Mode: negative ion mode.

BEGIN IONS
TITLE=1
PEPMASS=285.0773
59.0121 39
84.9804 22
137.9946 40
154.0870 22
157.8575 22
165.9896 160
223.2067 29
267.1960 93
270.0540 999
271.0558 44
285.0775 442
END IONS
Likely iron adduct ion: FeC13H20NONa-. RT 730 s. Collision energy 30.

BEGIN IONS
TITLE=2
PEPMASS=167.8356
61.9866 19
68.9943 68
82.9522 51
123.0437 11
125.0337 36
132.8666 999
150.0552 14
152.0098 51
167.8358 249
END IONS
Reads as inorganic or metal-containing ion. RT 728 s. Collision energy 30.

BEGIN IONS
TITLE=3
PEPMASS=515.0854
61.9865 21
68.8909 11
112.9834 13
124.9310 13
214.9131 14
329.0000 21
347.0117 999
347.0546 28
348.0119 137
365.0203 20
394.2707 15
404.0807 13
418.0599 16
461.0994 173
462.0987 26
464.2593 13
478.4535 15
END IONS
Formula candidates: C21H24ClN2O9S- 0.12. The spectrum may be mixed. RT 729 s. Collision energy 30.

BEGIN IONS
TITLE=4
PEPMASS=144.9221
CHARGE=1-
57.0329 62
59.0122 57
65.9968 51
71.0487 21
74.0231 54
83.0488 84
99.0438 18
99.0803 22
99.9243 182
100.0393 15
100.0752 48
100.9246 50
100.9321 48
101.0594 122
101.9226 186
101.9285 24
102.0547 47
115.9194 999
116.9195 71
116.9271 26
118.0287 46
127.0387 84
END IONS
Likely iron adduct ion: FeC2HO4-. A better scan would help confirm this. RT 730 s. Collision energy 30.

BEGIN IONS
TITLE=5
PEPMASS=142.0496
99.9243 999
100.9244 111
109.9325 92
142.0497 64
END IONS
Reads as inorganic or metal-containing ion. The spectrum may be mixed. RT 731 s. Collision energy 30.

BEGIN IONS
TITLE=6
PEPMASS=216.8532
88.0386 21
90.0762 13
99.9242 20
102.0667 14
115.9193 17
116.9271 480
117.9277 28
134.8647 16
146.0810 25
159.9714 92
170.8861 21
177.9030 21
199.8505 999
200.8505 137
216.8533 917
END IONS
Reads as inorganic or metal-containing ion. RT 729 s. Collision energy 30.

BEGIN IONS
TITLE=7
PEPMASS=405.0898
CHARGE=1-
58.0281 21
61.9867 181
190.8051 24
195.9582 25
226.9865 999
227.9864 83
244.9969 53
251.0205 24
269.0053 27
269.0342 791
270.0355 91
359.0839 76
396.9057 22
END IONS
Formula candidates: C19H21N2O4S2- 0.13. RT 729 s. Collision energy 30.

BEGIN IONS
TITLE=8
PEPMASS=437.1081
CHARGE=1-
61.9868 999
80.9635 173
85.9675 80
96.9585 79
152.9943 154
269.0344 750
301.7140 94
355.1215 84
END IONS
No confident match or formula. RT 728 s. Collision energy 30.

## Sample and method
Species: Mus musculus
MS platform: Thermo Q Exactive Orbitrap
Method: negative mode
Strain: C57BL/6
Material: kidney
Time: day 21 after surgery
Treatment: unilateral ischemia-reperfusion (UIR)
Sample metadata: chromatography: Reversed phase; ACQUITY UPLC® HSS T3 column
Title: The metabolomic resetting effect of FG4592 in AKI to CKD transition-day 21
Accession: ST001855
